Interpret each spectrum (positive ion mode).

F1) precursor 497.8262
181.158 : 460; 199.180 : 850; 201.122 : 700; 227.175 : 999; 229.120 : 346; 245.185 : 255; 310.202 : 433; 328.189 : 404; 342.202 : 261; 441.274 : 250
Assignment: Not annotated. Retention time: 7.2 min.

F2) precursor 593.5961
195.070 : 42; 247.049 : 35; 309.326 : 190 "C20H41N2+"; 310.311 : 999 "C20H40NO+"; 311.311 : 221; 312.319 : 33; 327.338 : 212 "C20H43N2O+"; 328.340 : 65; 338.334 : 40; 591.462 : 32
Assignment: [M+H]+ of C38H76N2O2; a weak lead is CCCCCCCCCCCCCCCCCC(=O)NCCNC(=O)CCCCCCCCCCCCCCCCC or something close to it. This scan alone may not settle the call. Estimated probability 0.61. Retention time: 9.5 min.
Candidates for C38H76N2O2 [M+H]+, with the chance of each: CCCCCCCCCCCCCCCCCC(=O)NCCNC(=O)CCCCCCCCCCCCCCCCC 61%; N-(2-aminoethyl)-N-octadecanoyloctadecanamide, CCCCCCCCCCCCCCCCCC(=O)N(CCN)C(=O)CCCCCCCCCCCCCCCCC 4%; not listed 35%

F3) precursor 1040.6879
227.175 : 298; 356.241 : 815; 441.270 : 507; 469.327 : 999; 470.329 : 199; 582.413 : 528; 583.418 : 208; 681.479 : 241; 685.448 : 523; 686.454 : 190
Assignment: [M+H]+ of C52H93N7O14; a weak lead is CC(C)CCCCCCCCC(O)CC(=O)NC(CCC(=O)O)C(=O)NC(CC(C)C)C(=O)NC(CC(C)C)C(=O)NC(C(=O)NC(CC(=O)O)C(=O)NC(CC(C)C)C(=O)NC(CC(C)C)C(=O)O)C(C)C or something close to it. Likely class: Carboxylic acids and derivatives. Estimated probability 0.51. Retention time: 6.9 min.
Candidates for C52H93N7O14 [M+H]+, with the chance of each: CC(C)CCCCCCCCC(O)CC(=O)NC(CCC(=O)O)C(=O)NC(CC(C)C)C(=O)NC(CC(C)C)C(=O)NC(C(=O)NC(CC(=O)O)C(=O)NC(CC(C)C)C(=O)NC(CC(C)C)C(=O)O)C(C)C 10%; Gageostatin A, CCC(C)CCCCCCCC(O)CC(=O)NC(CCC(=O)O)C(=O)NC(CC(C)C)C(=O)NC(CC(C)C)C(=O)NC(C(=O)NC(CC(=O)O)C(=O)NC(CC(C)C)C(=O)NC(CC(C)C)C(=O)O)C(C)C 8%; CCCCCCCCCCCC(O)CC(=O)NC(CCC(=O)O)C(=O)NC(CC(C)C)C(=O)NC(CC(C)C)C(=O)NC(C(=O)NC(CC(=O)O)C(=O)NC(CC(C)C)C(=O)NC(CC(C)C)C(=O)O)C(C)C 7%; not listed 75%

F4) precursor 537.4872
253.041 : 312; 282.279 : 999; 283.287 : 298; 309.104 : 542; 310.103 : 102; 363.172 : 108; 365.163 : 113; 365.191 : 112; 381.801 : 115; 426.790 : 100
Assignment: Best ion formula, uncertain: C34H65O4+. Another ion of the same compound would help confirm this. Some main peaks are unassigned, so the spectrum may be mixed. Retention time: 9.1 min.

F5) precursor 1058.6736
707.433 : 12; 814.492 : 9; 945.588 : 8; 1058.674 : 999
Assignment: Ion C53H93N7NaO13+, likely [M+Na]+ of C53H93N7O13; structure open. Estimated probability 0.70. Retention time: 7.8 min.
Candidates for C53H93N7O13 [M+Na]+, with the chance of each: Surfactin C, CC(C)CCCCCCCCCC1CC(O)=NC(CCC(=O)O)C(O)=NC(CC(C)C)C(O)=NC(CC(C)C)C(O)=NC(C(C)C)C(O)=NC(CC(=O)O)C(O)=NC(CC(C)C)C(O)=NC(CC(C)C)C(=O)O1 17%; not listed 83%

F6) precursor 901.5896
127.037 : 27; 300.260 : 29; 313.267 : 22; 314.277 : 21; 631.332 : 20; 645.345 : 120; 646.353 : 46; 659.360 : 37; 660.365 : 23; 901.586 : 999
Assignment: No confident match or formula. Retention time: 9.1 min.

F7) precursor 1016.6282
164.938 : 12; 261.115 : 10; 519.251 : 11; 605.614 : 12; 686.281 : 11 "C33H45NNaO13+"; 687.484 : 12; 707.403 : 13; 708.413 : 10; 860.475 : 11 "C40H67N7NaO12+"; 1016.629 : 999 "C50H87N7NaO13+ (precursor)"
Assignment: [M+Na]+ of C50H87N7O13; a weak lead is Lipopeptide NO, CC(C)CCCCCCC1CC(=O)NC(CCC(=O)O)C(=O)NC(CC(C)C)C(=O)NC(CC(C)C)C(=O)NC(C(C)C)C(=O)NC(CC(=O)O)C(=O)NC(CC(C)C)C(=O)NC(CC(C)C)C(=O)O1 or something close to it. Another ion of the same compound would help confirm this. Estimated probability 0.52. Retention time: 7.2 min.

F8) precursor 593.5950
309.326 : 190 "C20H41N2+"; 310.311 : 999 "C20H40NO+"; 311.315 : 208; 327.332 : 127; 328.345 : 50
Assignment: [M+H]+ of C38H76N2O2; probably CCCCCCCCCCCCCCCCCC(=O)NCCNC(=O)CCCCCCCCCCCCCCCCC or a near isomer. Estimated probability 0.74. Retention time: 9.5 min.
Candidates for C38H76N2O2 [M+H]+, with the chance of each: CCCCCCCCCCCCCCCCCC(=O)NCCNC(=O)CCCCCCCCCCCCCCCCC 74%; not listed 26%

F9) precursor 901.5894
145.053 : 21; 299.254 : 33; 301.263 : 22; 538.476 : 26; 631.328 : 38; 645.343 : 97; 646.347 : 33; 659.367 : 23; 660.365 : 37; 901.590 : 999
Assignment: Unknown. Retention time: 9.1 min.

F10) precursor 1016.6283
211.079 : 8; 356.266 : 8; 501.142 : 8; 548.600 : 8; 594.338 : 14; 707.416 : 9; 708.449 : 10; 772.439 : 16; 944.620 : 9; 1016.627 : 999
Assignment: [M+Na]+ of C50H87N7O13; a weak lead is Lipopeptide NO, CC(C)CCCCCCC1CC(=O)NC(CCC(=O)O)C(=O)NC(CC(C)C)C(=O)NC(CC(C)C)C(=O)NC(C(C)C)C(=O)NC(CC(=O)O)C(=O)NC(CC(C)C)C(=O)NC(CC(C)C)C(=O)O1 or something close to it. Likely class: Peptidomimetics. Another ion of the same compound would help confirm this. Estimated probability 0.52. Retention time: 7.1 min.

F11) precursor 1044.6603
104.059 : 76; 160.044 : 73; 203.094 : 69; 227.185 : 74 "C9H24N4NaO+"; 323.098 : 93; 384.768 : 63; 459.213 : 70; 767.366 : 63; 800.464 : 74; 1044.658 : 999 "C52H91N7NaO13+ (precursor)"
Assignment: [M+Na]+ of C52H91N7O13; probably Surfactin B, CC(C)CCCCCCCCC1CC(=O)NC(CCC(=O)O)C(=O)NC(CC(C)C)C(=O)NC(CC(C)C)C(=O)NC(C(C)C)C(=O)NC(CC(=O)O)C(=O)NC(CC(C)C)C(=O)NC(CC(C)C)C(=O)O1 or a near isomer. This scan alone may not settle the call. Estimated probability 0.74. Retention time: 7.5 min.
Candidates for C52H91N7O13 [M+Na]+, with the chance of each: Surfactin B, CC(C)CCCCCCCCC1CC(=O)NC(CCC(=O)O)C(=O)NC(CC(C)C)C(=O)NC(CC(C)C)C(=O)NC(C(C)C)C(=O)NC(CC(=O)O)C(=O)NC(CC(C)C)C(=O)NC(CC(C)C)C(=O)O1 20%; Surfactin, CCCCCCCCCCCC1CC(=O)NC(CCC(=O)O)C(=O)NC(CC(C)C)C(=O)NC(CC(C)C)C(=O)NC(C(C)C)C(=O)NC(CC(=O)O)C(=O)NC(CC(C)C)C(=O)NC(CC(C)C)C(=O)O1 3%; not listed 77%

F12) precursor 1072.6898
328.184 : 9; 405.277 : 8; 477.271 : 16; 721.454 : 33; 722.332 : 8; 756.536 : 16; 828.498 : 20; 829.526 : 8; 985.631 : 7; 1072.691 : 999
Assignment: Ion C54H95N7NaO13+, likely [M+Na]+ of C54H95N7O13; structure open. This scan alone may not settle the call. Estimated probability 0.74. Retention time: 7.9 min.

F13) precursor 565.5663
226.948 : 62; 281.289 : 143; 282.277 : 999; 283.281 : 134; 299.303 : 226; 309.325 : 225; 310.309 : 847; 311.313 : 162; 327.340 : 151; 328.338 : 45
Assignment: Composition C36H73N2O2+; not identified further. This scan alone may not settle the call. Retention time: 11.5 min.

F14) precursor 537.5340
137.059 : 31; 281.295 : 122 "C18H37N2+"; 282.279 : 999 "C18H36NO+"; 283.280 : 112; 299.302 : 160; 381.801 : 35; 408.783 : 47; 426.802 : 49
Assignment: [M+H]+ of C34H68N2O2; a weak lead is N-[2-(hexadecanoylamino)ethyl]hexadecanamide, CCCCCCCCCCCCCCCC(=O)NCCNC(=O)CCCCCCCCCCCCCCC or something close to it. Estimated probability 0.69. Retention time: 10.4 min.
Candidates for C34H68N2O2 [M+H]+, with the chance of each: N-[2-(hexadecanoylamino)ethyl]hexadecanamide, CCCCCCCCCCCCCCCC(=O)NCCNC(=O)CCCCCCCCCCCCCCC 69%; not listed 31%

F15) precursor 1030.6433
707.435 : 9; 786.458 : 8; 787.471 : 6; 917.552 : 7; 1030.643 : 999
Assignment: Ion C51H89N7NaO13+, likely [M+Na]+ of C51H89N7O13; structure open. This scan alone may not settle the call. Estimated probability 0.71. Retention time: 7.3 min.
Candidates for C51H89N7O13 [M+Na]+, with the chance of each: Surfactin A, CC(C)CCCCCCCC1CC(=O)NC(CCC(=O)O)C(=O)NC(CC(C)C)C(=O)NC(CC(C)C)C(=O)NC(C(C)C)C(=O)NC(CC(=O)O)C(=O)NC(CC(C)C)C(=O)NC(CC(C)C)C(=O)O1 12%; CCC(C)CCCCCCC1CC(=O)NC(CCC(=O)O)C(=O)NC(CC(C)C)C(=O)NC(CC(C)C)C(=O)NC(C(C)C)C(=O)NC(CC(=O)O)C(=O)NC(CC(C)C)C(=O)NC(CC(C)C)C(=O)O1 3%; not listed 85%

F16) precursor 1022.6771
199.179 : 363; 227.175 : 744 "C12H23N2O2+"; 229.118 : 470 "C10H17N2O4+"; 324.214 : 749; 342.202 : 999; 437.297 : 370; 455.299 : 791; 568.395 : 604; 699.467 : 625; 1022.685 : 297 "C52H92N7O13+ (precursor)"
Assignment: Ion C52H92N7O13+, likely [M+H]+ of C52H91N7O13; structure open. Likely class: Peptidomimetics. Estimated probability 0.75. Retention time: 7.5 min.
Candidates for C52H91N7O13 [M+H]+, with the chance of each: Surfactin B, CC(C)CCCCCCCCC1CC(=O)NC(CCC(=O)O)C(=O)NC(CC(C)C)C(=O)NC(CC(C)C)C(=O)NC(C(C)C)C(=O)NC(CC(=O)O)C(=O)NC(CC(C)C)C(=O)NC(CC(C)C)C(=O)O1 14%; [Leu4]Surfactin, CC(C)CCCCCCCC1CC(=O)NC(CCC(=O)O)C(=O)NC(CC(C)C)C(=O)NC(CC(C)C)C(=O)NC(CC(C)C)C(=O)NC(CC(=O)O)C(=O)NC(CC(C)C)C(=O)NC(CC(C)C)C(=O)O1 10%; Surfactin, CCCCCCCCCCCC1CC(=O)NC(CCC(=O)O)C(=O)NC(CC(C)C)C(=O)NC(CC(C)C)C(=O)NC(C(C)C)C(=O)NC(CC(=O)O)C(=O)NC(CC(C)C)C(=O)NC(CC(C)C)C(=O)O1 5%; not listed 71%

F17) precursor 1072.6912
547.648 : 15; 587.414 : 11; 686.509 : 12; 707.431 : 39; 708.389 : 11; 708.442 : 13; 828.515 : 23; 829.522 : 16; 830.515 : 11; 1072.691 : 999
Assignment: Ion C54H95N7NaO13+, likely [M+Na]+ of C54H95N7O13; structure open. This scan alone may not settle the call. Estimated probability 0.73. Retention time: 8.0 min.

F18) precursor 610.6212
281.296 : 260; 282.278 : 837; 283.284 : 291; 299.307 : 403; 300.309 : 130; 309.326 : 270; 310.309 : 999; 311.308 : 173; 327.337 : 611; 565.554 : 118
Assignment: Candidate ion formulas, none certain: C38H80N3O2+ 0.24. Retention time: 11.5 min.

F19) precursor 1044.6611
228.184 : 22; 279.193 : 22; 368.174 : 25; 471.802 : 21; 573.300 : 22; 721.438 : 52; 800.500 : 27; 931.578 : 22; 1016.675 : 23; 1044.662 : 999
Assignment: [M+Na]+ of C52H91N7O13; a weak lead is Surfactin B, CC(C)CCCCCCCCC1CC(=O)NC(CCC(=O)O)C(=O)NC(CC(C)C)C(=O)NC(CC(C)C)C(=O)NC(C(C)C)C(=O)NC(CC(=O)O)C(=O)NC(CC(C)C)C(=O)NC(CC(C)C)C(=O)O1 or something close to it. This scan alone may not settle the call. Estimated probability 0.51. Retention time: 7.5 min.
Candidates for C52H91N7O13 [M+Na]+, with the chance of each: Surfactin B, CC(C)CCCCCCCCC1CC(=O)NC(CCC(=O)O)C(=O)NC(CC(C)C)C(=O)NC(CC(C)C)C(=O)NC(C(C)C)C(=O)NC(CC(=O)O)C(=O)NC(CC(C)C)C(=O)NC(CC(C)C)C(=O)O1 51%; Surfactin, CCCCCCCCCCCC1CC(=O)NC(CCC(=O)O)C(=O)NC(CC(C)C)C(=O)NC(CC(C)C)C(=O)NC(C(C)C)C(=O)NC(CC(=O)O)C(=O)NC(CC(C)C)C(=O)NC(CC(C)C)C(=O)O1 17%; not listed 32%

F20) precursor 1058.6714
183.147 : 16 "C8H20N2NaO+"; 229.115 : 16; 251.087 : 20; 344.772 : 16; 554.445 : 19; 569.045 : 18; 692.187 : 17; 721.465 : 22; 1044.687 : 17; 1058.677 : 999 "C53H93N7NaO13+ (precursor)"
Assignment: [M+Na]+ of C53H93N7O13; a weak lead is Surfactin C, CC(C)CCCCCCCCCC1CC(O)=NC(CCC(=O)O)C(O)=NC(CC(C)C)C(O)=NC(CC(C)C)C(O)=NC(C(C)C)C(O)=NC(CC(=O)O)C(O)=NC(CC(C)C)C(O)=NC(CC(C)C)C(=O)O1 or something close to it. Estimated probability 0.60. Retention time: 7.7 min.
Candidates for C53H93N7O13 [M+Na]+, with the chance of each: Surfactin C, CC(C)CCCCCCCCCC1CC(O)=NC(CCC(=O)O)C(O)=NC(CC(C)C)C(O)=NC(CC(C)C)C(O)=NC(C(C)C)C(O)=NC(CC(=O)O)C(O)=NC(CC(C)C)C(O)=NC(CC(C)C)C(=O)O1 39%; not listed 61%

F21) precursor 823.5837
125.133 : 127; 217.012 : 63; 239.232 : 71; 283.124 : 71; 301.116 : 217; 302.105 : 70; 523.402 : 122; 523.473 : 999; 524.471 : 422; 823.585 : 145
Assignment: By mass alone: 125.133 C9H17+. Retention time: 8.2 min.

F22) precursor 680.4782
439.203 : 285 "C26H32O4P+"; 495.264 : 987 "C30H40O4P+"; 496.266 : 284; 551.326 : 999 "C34H48O4P+"; 552.330 : 270; 553.333 : 97; 607.388 : 699 "C38H56O4P+ (C4H11N lost)"; 608.394 : 266; 663.455 : 252 "C42H64O4P+ (NH3 lost)"; 664.460 : 131
Assignment: [M+NH4]+ of C42H63O4P, probably Tris(2,4-di-tert-butylphenyl)phosphate, CC(C)(C)c1ccc(OP(=O)(Oc2ccc(C(C)(C)C)cc2C(C)(C)C)Oc2ccc(C(C)(C)C)cc2C(C)(C)C)c(C(C)(C)C)c1. Estimated probability 0.80. Retention time: 10.2 min.
Candidates for C42H63O4P [M+NH4]+, with the chance of each: Tris(2,4-di-tert-butylphenyl)phosphate, CC(C)(C)c1ccc(OP(=O)(Oc2ccc(C(C)(C)C)cc2C(C)(C)C)Oc2ccc(C(C)(C)C)cc2C(C)(C)C)c(C(C)(C)C)c1 80%; not listed 20%

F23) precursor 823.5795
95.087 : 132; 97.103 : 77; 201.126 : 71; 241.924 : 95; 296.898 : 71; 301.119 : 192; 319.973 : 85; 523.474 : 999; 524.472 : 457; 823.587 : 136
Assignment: By mass alone: 97.103 C7H13+, 95.087 C7H11+. Retention time: 8.3 min.

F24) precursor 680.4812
439.203 : 292 "C26H32O4P+"; 495.263 : 860 "C30H40O4P+"; 496.264 : 319; 497.273 : 65; 551.327 : 999 "C34H48O4P+"; 552.333 : 270; 607.392 : 483 "C38H56O4P+ (C4H11N lost)"; 608.396 : 223; 663.456 : 182 "C42H64O4P+ (NH3 lost)"; 664.460 : 74
Assignment: Best ion formula, uncertain: C42H67NO4P+. Estimated probability 0.86. Retention time: 10.3 min.

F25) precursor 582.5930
281.293 : 230; 282.279 : 999 "C18H36NO+"; 283.282 : 227; 299.303 : 365; 300.308 : 89; 537.538 : 78 "C34H69N2O2+ (C2H7N lost)"; 538.536 : 40 "C33H68N3O2+ (C3H8 lost)"
Assignment: [M+NH4]+ of C36H72N2O2; a weak lead is N-[2-(hexadecanoylamino)ethyl]octadecanamide, CCCCCCCCCCCCCCCCCC(=O)NCCNC(=O)CCCCCCCCCCCCCCC or something close to it. Estimated probability 0.70. Retention time: 10.4 min.
Candidates for C36H72N2O2 [M+NH4]+, with the chance of each: N-[2-(hexadecanoylamino)ethyl]octadecanamide, CCCCCCCCCCCCCCCCCC(=O)NCCNC(=O)CCCCCCCCCCCCCCC 70%; not listed 30%

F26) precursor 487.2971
193.087 : 54; 255.116 : 51; 263.045 : 493 "C13H12O4P+"; 319.046 : 50; 319.108 : 999 "C17H20O4P+"; 320.110 : 64; 375.119 : 50; 375.174 : 937 "C21H28O4P+"; 376.177 : 199; 377.174 : 67
Assignment: [M+H]+ of C29H43O4P; best candidate, uncertain: CC(C)(C)c1cc2c(c(C(C)(C)C)c1)OP(=O)(O)Oc1c(cc(C(C)(C)C)cc1C(C)(C)C)C2. Estimated probability 0.57. Retention time: 6.9 min.
Candidates for C29H43O4P [M+H]+, with the chance of each: CC(C)(C)c1cc2c(c(C(C)(C)C)c1)OP(=O)(O)Oc1c(cc(C(C)(C)C)cc1C(C)(C)C)C2 57%; not listed 43%

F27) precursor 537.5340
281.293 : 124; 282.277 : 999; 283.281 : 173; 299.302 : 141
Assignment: Composition C34H69N2O2+; not identified further. This scan alone may not settle the call. Retention time: 10.4 min.

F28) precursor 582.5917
254.245 : 48; 281.295 : 176 "C18H37N2+"; 282.279 : 999 "C18H36NO+"; 283.282 : 236; 299.304 : 399 "C18H39N2O+"; 300.308 : 73; 538.541 : 35
Assignment: [M+NH4]+ of C36H72N2O2; a weak lead is N-[2-(hexadecanoylamino)ethyl]octadecanamide, CCCCCCCCCCCCCCCCCC(=O)NCCNC(=O)CCCCCCCCCCCCCCC or something close to it. Estimated probability 0.70. Retention time: 10.5 min.
Candidates for C36H72N2O2 [M+NH4]+, with the chance of each: N-[2-(hexadecanoylamino)ethyl]octadecanamide, CCCCCCCCCCCCCCCCCC(=O)NCCNC(=O)CCCCCCCCCCCCCCC 70%; not listed 30%

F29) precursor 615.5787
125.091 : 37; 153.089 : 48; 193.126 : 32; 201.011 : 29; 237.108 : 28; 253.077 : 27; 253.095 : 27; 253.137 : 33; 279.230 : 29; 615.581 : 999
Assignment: Composition C38H76N2NaO2+; not identified further. Another ion of the same compound would help confirm this. Retention time: 9.6 min.

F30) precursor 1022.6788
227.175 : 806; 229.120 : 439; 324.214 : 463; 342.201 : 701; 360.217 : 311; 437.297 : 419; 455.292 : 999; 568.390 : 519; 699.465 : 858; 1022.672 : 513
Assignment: Best ion formula, uncertain: C52H92N7O13+. This scan alone may not settle the call. Estimated probability 0.82. Retention time: 7.5 min.
Candidates for C52H91N7O13 [M+H]+, with the chance of each: Surfactin B, CC(C)CCCCCCCCC1CC(=O)NC(CCC(=O)O)C(=O)NC(CC(C)C)C(=O)NC(CC(C)C)C(=O)NC(C(C)C)C(=O)NC(CC(=O)O)C(=O)NC(CC(C)C)C(=O)NC(CC(C)C)C(=O)O1 10%; [Leu4]Surfactin, CC(C)CCCCCCCC1CC(=O)NC(CCC(=O)O)C(=O)NC(CC(C)C)C(=O)NC(CC(C)C)C(=O)NC(CC(C)C)C(=O)NC(CC(=O)O)C(=O)NC(CC(C)C)C(=O)NC(CC(C)C)C(=O)O1 7%; Surfactin, CCCCCCCCCCCC1CC(=O)NC(CCC(=O)O)C(=O)NC(CC(C)C)C(=O)NC(CC(C)C)C(=O)NC(C(C)C)C(=O)NC(CC(=O)O)C(=O)NC(CC(C)C)C(=O)NC(CC(C)C)C(=O)O1 4%; not listed 79%

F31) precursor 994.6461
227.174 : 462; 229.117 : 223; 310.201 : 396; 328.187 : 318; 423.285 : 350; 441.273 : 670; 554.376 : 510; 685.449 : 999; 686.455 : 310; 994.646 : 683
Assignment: [M+H]+ of C50H87N7O13; a weak lead is Lipopeptide NO, CC(C)CCCCCCC1CC(=O)NC(CCC(=O)O)C(=O)NC(CC(C)C)C(=O)NC(CC(C)C)C(=O)NC(C(C)C)C(=O)NC(CC(=O)O)C(=O)NC(CC(C)C)C(=O)NC(CC(C)C)C(=O)O1 or something close to it. Likely class: Peptidomimetics. Estimated probability 0.52. Retention time: 7.1 min.
Candidates for C50H87N7O13 [M+H]+, with the chance of each: Lipopeptide NO, CC(C)CCCCCCC1CC(=O)NC(CCC(=O)O)C(=O)NC(CC(C)C)C(=O)NC(CC(C)C)C(=O)NC(C(C)C)C(=O)NC(CC(=O)O)C(=O)NC(CC(C)C)C(=O)NC(CC(C)C)C(=O)O1 7%; CCCCCCCCCC1CC(=O)NC(CCC(=O)O)C(=O)NC(CC(C)C)C(=O)NC(CC(C)C)C(=O)NC(C(C)C)C(=O)NC(CC(=O)O)C(=O)NC(CC(C)C)C(=O)NC(CC(C)C)C(=O)O1 3%; not listed 90%

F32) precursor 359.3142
95.086 : 999 "C7H11+"; 96.093 : 127; 97.106 : 187; 109.102 : 726 "C8H13+"; 123.116 : 166; 137.133 : 133 "C10H17+"; 151.150 : 120 "C11H19+"; 267.267 : 142 "C18H35O+ (C3H8O3 lost)"; 341.302 : 382; 342.305 : 179
Assignment: Likely the lipid MG 18:0 (C21H42O4, [M+H]+). Estimated probability 0.71. Retention time: 7.9 min.

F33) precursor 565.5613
226.951 : 88; 281.292 : 122; 282.278 : 822 "C18H36NO+"; 283.281 : 197; 299.298 : 83; 299.325 : 54; 309.324 : 126; 310.310 : 999 "C20H40NO+"; 311.311 : 107; 327.336 : 136 "C20H43N2O+"
Assignment: [M+H]+ of C36H72N2O2; a weak lead is N-[2-(hexadecanoylamino)ethyl]octadecanamide, CCCCCCCCCCCCCCCCCC(=O)NCCNC(=O)CCCCCCCCCCCCCCC or something close to it. This scan alone may not settle the call. Estimated probability 0.68. Retention time: 11.5 min.
Candidates for C36H72N2O2 [M+H]+, with the chance of each: N-[2-(hexadecanoylamino)ethyl]octadecanamide, CCCCCCCCCCCCCCCCCC(=O)NCCNC(=O)CCCCCCCCCCCCCCC 68%; not listed 32%

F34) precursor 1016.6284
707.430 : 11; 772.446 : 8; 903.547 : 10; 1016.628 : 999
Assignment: [M+Na]+ of C50H87N7O13; a weak lead is Lipopeptide NO, CC(C)CCCCCCC1CC(=O)NC(CCC(=O)O)C(=O)NC(CC(C)C)C(=O)NC(CC(C)C)C(=O)NC(C(C)C)C(=O)NC(CC(=O)O)C(=O)NC(CC(C)C)C(=O)NC(CC(C)C)C(=O)O1 or something close to it. Another ion of the same compound would help confirm this. Estimated probability 0.52. Retention time: 7.2 min.

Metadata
Organism: Bacillus subtilis
MS platform: maXis
Study design: Bacillus subtilis EA-CB0015 morphotype strains (ML, S, T, and the combined MLDT) were compared with the wild type. Intracellular and extracellular methanol-water extracts were profiled by LC-MS/MS to see how metabolite profiles differ between morphotypes.
Strain: EA-CB0015
Genotype: morphotype T
Study: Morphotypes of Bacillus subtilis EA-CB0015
Keywords: Bacillus subtilis, Morphotype B. subtilis
